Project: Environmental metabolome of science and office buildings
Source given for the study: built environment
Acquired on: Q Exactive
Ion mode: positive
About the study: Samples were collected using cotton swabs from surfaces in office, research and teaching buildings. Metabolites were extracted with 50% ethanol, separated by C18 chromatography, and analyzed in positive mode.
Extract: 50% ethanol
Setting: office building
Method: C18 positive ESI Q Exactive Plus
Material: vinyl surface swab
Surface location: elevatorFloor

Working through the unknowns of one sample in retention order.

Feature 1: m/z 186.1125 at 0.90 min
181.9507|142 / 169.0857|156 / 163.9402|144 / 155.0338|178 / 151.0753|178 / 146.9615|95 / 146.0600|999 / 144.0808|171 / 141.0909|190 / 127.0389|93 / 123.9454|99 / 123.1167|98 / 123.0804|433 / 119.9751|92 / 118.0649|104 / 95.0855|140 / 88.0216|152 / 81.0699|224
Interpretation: Ion formula probably C9H16NO3+. Some main peaks are unassigned, so the spectrum may be mixed.

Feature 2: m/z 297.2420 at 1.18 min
279.2321|242 = C18H31O2+ (loss of H2O) / 257.0096|184 / 256.2633|999 / 250.9371|194 / 232.9281|255 / 227.1745|178 / 133.0862|307 / 131.0701|177 = C6H11O3+ / 107.0491|236 = C7H7O+ / 103.0389|757 = C4H7O3+ / 95.0856|238 = C7H11+ / 89.0596|738 / 87.0440|511 = C4H7O2+ / 83.0855|175 = C6H11+ / 72.0808|619 / 71.0854|228 = C5H11+ / 69.0699|199 = C5H9+ / 57.0702|283 = C4H9+
Interpretation: Ion formula probably C18H33O3+. Confidence 0.87.

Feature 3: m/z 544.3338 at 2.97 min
544.3356|416 = precursor / 500.2756|124 / 499.2747|949 = C22H43O12+ (loss of C2H7N) / 305.1584|97 / 195.1229|95 = C8H19O5+ / 181.0494|900 = C9H9O4+ / 177.1121|187 = C8H17O4+ / 173.0806|94 = C8H13O4+ / 167.0702|307 = C9H11O3+ / 155.0702|314 = C8H11O3+ / 133.0859|766 = C6H13O3+ / 131.0702|95 = C6H11O3+ / 111.0441|270 = C6H7O2+ / 99.0441|342 = C5H7O2+ / 89.0596|999 = C4H9O2+ / 87.0441|420 = C4H7O2+ / 83.0490|89 = C5H7O+ / 69.0337|120 = C4H5O+
Interpretation: Ion formula probably C24H50NO12+. Confidence 0.75.

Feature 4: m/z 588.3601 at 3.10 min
588.3611|254 = precursor / 544.3060|83 / 543.3008|441 = C24H47O13+ (loss of C2H7N) / 305.1585|62 = C14H25O7+ / 195.1226|57 = C8H19O5+ / 177.1118|188 = C8H17O4+ / 173.0805|100 = C8H13O4+ / 155.0701|237 = C8H11O3+ / 137.0598|92 = C8H9O2+ / 133.0858|608 = C6H13O3+ / 131.0702|83 = C6H11O3+ / 111.0441|228 = C6H7O2+ / 99.0440|320 = C5H7O2+ / 89.0596|999 = C4H9O2+ / 87.0440|391 = C4H7O2+ / 83.0490|71 = C5H7O+ / 73.0284|64 = C3H5O2+ / 69.0335|128 = C4H5O+
Interpretation: C26H54NO13+; most likely C26H50O13 as [M+NH4]+. No structure assigned. Confidence 0.86.

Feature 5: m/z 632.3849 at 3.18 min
632.3841|304 = precursor / 587.3268|356 = C26H51O14+ (loss of C2H7N) / 305.1591|73 = C14H25O7+ / 287.1493|55 = C14H23O6+ / 199.0963|63 = C10H15O4+ / 177.1121|189 = C8H17O4+ / 173.0807|89 = C8H13O4+ / 155.0701|211 = C8H11O3+ / 133.0859|698 = C6H13O3+ / 131.0703|75 = C6H11O3+ / 125.0595|77 = C7H9O2+ / 111.0440|182 = C6H7O2+ / 107.0702|50 = C4H11O3+ / 99.0440|271 = C5H7O2+ / 89.0596|999 = C4H9O2+ / 87.0440|363 = C4H7O2+ / 83.0490|63 = C5H7O+ / 69.0336|136 = C4H5O+
Interpretation: Ion formula probably C28H58NO14+. Confidence 0.59.

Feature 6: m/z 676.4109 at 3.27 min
676.4108|318 = precursor / 632.3528|62 / 631.3528|307 = C28H55O15+ (loss of C2H7N) / 199.0965|83 = C10H15O4+ / 177.1120|214 = C8H17O4+ / 173.0807|83 = C8H13O4+ / 155.0700|220 = C8H11O3+ / 137.0596|76 = C8H9O2+ / 133.0858|745 = C6H13O3+ / 131.0703|85 = C6H11O3+ / 125.0597|65 = C7H9O2+ / 111.0440|181 = C6H7O2+ / 99.0440|266 = C5H7O2+ / 89.0596|999 = C4H9O2+ / 87.0440|366 = C4H7O2+ / 83.0491|58 = C5H7O+ / 73.0284|56 = C3H5O2+ / 69.0336|115 = C4H5O+
Interpretation: Ion formula probably C30H62NO15+. Confidence 0.59.
Structure candidates for C30H58O15 [M+NH4]+, most likely first: CCOCCOCCOCCOCCOCCOC1COC2C(OCCOCCOCCOCCOCCOCCO)COC12 (in silico) (0.12) | other (0.88)

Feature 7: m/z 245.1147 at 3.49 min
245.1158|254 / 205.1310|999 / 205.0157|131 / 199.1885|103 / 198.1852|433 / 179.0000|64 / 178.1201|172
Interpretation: Ion formula probably C10H22KO4+. Another ion of the same compound would help confirm this. Some main peaks are unassigned, so the spectrum may be mixed.

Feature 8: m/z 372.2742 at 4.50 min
337.1665|328 / 309.2057|999 = C18H29O4+ (loss of C2H9NO) / 291.1956|405 = C18H27O3+ (loss of C2H11NO2) / 223.1323|455 / 205.1219|298 / 189.1128|249 = C9H17O4+ / 167.0706|252 = C9H11O3+ / 125.0959|399 = C8H13O+ / 111.0803|263 = C7H11O+ / 107.0853|212 = C8H11+ / 99.0440|652 = C5H7O2+ / 97.1012|208 = C7H13+ / 95.0855|457 = C7H11+ / 93.0699|240 = C7H9+ / 89.0595|245 / 83.0855|301 = C6H11+ / 81.0699|546 = C6H9+ / 71.0491|208 = C4H7O+
Interpretation: C20H38NO5+; most likely C20H34O5 as [M+NH4]+. No structure assigned. This scan alone may not settle the call. Confidence 0.75.

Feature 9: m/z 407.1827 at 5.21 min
407.1845|999 = precursor / 389.2319|42 / 227.1279|41 = C12H19O4+ / 212.1178|49 / 189.1120|59 = C9H17O4+ / 165.0911|42 = C10H13O2+ / 139.0502|107 / 135.0806|47 = C9H11O+ / 125.0963|60 = C8H13O+ / 119.0858|40 = C9H11+ / 109.0649|40 = C7H9O+ / 107.0856|49 = C8H11+ / 99.0440|59 = C5H7O2+ / 95.0854|54 = C7H11+ / 95.0490|40 = C6H7O+ / 89.0598|47 = C4H9O2+ / 81.0699|49 = C6H9+ / 59.0495|61 = C3H7O+
Interpretation: Ion formula probably C20H32KO6+. Another ion of the same compound would help confirm this. Confidence 0.59.

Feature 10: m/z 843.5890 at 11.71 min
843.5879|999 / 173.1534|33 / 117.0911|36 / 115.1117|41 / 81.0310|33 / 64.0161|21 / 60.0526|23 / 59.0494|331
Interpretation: By mass alone: 173.1534 C10H21O2+, 117.0911 C6H13O2+, 115.1117 C7H15O+, 59.0494 C3H7O+.

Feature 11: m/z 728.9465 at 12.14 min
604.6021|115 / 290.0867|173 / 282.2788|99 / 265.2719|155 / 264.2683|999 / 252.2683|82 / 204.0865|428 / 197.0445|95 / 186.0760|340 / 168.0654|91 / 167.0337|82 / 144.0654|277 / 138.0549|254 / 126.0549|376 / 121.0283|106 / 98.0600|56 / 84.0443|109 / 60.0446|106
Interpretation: By mass alone: 168.0654 C8H10NO3+, 144.0654 C6H10NO3+, 138.0549 C7H8NO2+, 126.0549 C6H8NO2+, 98.0600 C5H8NO+, 84.0443 C4H6NO+, 60.0446 C2H6NO+.
